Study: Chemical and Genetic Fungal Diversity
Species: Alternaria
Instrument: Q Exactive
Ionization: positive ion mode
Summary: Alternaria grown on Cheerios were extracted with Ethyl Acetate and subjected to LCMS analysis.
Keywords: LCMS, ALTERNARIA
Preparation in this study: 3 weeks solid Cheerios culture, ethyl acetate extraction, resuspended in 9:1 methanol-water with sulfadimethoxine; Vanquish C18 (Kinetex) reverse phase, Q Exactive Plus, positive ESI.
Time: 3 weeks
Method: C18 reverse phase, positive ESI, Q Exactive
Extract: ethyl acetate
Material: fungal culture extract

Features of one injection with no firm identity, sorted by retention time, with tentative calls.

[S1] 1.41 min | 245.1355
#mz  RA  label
91.0541  8
146.1175  5
151.0724  74
153.0544  5
165.0880  100  C6H9N6+
183.0988  9  C6H11N6O+
195.0986  55  C7H11N6O+
203.0817  5
213.1089  6  C7H13N6O2+
227.1247  18  C8H15N6O2+
Interpretation: Best ion formula, uncertain: C8H17N6O3+.

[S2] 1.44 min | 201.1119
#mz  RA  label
79.0541  33  C6H7+
119.0853  40  C9H11+
131.9741  59
137.0959  53  C9H13O+
149.9846  33
159.9692  32
165.0908  100  C10H13O2+
177.9797  39
183.1020  88  C10H15O3+
201.1102  41  C10H17O4+ precursor
Interpretation: Ion C10H17O4+, likely [M+H]+ of C10H16O4; structure open.

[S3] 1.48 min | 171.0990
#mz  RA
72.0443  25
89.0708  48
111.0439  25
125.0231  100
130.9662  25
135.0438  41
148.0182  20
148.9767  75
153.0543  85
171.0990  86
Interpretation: By mass alone: 111.0439 C6H7O2+. No confident formula. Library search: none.

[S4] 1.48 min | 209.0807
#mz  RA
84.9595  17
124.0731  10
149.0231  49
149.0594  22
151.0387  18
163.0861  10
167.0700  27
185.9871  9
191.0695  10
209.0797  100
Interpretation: Neutral losses: H2O to 191.0695, C2H2O to 167.0700, C2H4O2 to 149.0594. Candidate ion formulas, none certain: C11H13O4+ 0.91. Under C11H13O4+: assigned ions: 191.0695 C11H11O3+, 167.0700 C9H11O3+, 151.0387 C8H7O3+, 149.0594 C9H9O2+, 149.0231 C8H5O3+. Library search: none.

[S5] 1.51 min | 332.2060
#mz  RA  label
79.0542  26  C6H7+
81.0698  15  C6H9+
86.0598  14
95.0490  29  C6H7O+
97.0284  39  C5H5O2+
121.0281  15  C7H5O2+
136.0616  100
139.0388  54  C7H7O3+
149.0594  15  C9H9O2+
226.1066  23
Interpretation: Ion C16H30NO6+, likely [M+NH4]+ of C16H26O6; structure open. This scan alone may not settle the call.

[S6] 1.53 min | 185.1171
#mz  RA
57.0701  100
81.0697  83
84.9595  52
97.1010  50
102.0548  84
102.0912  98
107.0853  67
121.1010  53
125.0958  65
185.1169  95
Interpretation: Neutral losses: C2H4O2 to 125.0958. By mass alone: 125.0958 C8H13O+, 107.0853 C8H11+, 97.1010 C7H13+, 81.0697 C6H9+, 57.0701 C4H9+. No confident formula. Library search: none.

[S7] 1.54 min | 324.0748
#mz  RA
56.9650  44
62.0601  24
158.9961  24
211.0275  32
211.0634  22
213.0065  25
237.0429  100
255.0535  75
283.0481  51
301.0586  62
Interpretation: Likely metal adduct ion.

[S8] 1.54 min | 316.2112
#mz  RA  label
85.0646  5  C5H9O+
102.0912  33  C5H12NO+
115.0388  5  C5H7O3+
116.1068  9  C6H14NO+
123.1166  13  C9H15+
159.0648  16  C7H11O4+
176.0914  21  C7H14NO4+
216.1226  74  C10H18NO4+
217.1261  4
316.2110  100  C16H30NO5+ precursor
Interpretation: Tentatively COC(=O)CCC(=O)OCCN1C(C)(C)CC(O)CC1(C)C (C16H29NO5, [M+H]+).
Chance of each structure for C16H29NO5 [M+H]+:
  0.63 COC(=O)CCC(=O)OCCN1C(C)(C)CC(O)CC1(C)C
  0.06 C=C(CC(=O)OC)OOCCN1C(C)(C)CC(O)CC1(C)C
  0.03 COC(=O)CCC(=O)OCCN1C(C)(C)CCC(O)C1(C)C
  0.28 something else

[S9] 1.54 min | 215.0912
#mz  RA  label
57.0337  25  C3H5O+
81.0334  60  C5H5O+
83.0490  43  C5H7O+
95.0490  27  C6H7O+
99.0439  30  C5H7O2+
101.0596  38  C5H9O2+
115.0387  26  C5H7O3+
141.0544  50  C7H9O3+
172.0964  100
215.0909  88  C10H15O5+ precursor
Interpretation: Ion C10H15O5+, likely [M+H]+ of C10H14O5; structure open.

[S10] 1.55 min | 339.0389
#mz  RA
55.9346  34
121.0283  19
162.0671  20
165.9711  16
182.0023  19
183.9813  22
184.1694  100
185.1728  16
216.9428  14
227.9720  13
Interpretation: Likely iron adduct ion: FeC13H17NO6+.

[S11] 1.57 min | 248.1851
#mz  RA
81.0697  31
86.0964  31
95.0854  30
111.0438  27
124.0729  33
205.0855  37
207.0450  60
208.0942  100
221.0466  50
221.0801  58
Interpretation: Best ion formula, uncertain: C12H26NO4+. Another ion of the same compound would help confirm this. Much of the strong signal is not assigned to this ion.

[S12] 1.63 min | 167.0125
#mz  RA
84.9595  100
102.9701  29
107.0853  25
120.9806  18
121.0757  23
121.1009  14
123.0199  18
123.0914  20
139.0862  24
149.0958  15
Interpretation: Likely inorganic or metal-containing ion. This scan alone may not settle the call.

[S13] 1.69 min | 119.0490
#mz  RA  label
65.0386  5  C5H5+
91.0540  100  C7H7+
92.0493  10
92.0573  5
119.0489  57  C8H7O+ precursor
Interpretation: The ion is C8H7O+.
Chance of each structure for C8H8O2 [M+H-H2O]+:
  0.30 Phenylacetic acid, O=C(O)Cc1ccccc1
  0.70 something else

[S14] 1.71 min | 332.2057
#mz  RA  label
69.9766  70
95.0491  79  C6H7O+
97.0282  73  C5H5O2+
113.0596  74  C6H9O2+
136.0617  100
139.0389  94  C7H7O3+
226.1078  85
268.0468  66
286.0580  72
291.0627  76
Interpretation: Best ion formula, uncertain: C16H30NO6+. This scan alone may not settle the call.

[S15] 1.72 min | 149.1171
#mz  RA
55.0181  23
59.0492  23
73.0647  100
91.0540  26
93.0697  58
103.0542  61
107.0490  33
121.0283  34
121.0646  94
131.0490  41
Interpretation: Ion C7H17O3+, likely [M+H]+ of C7H16O3; structure open.
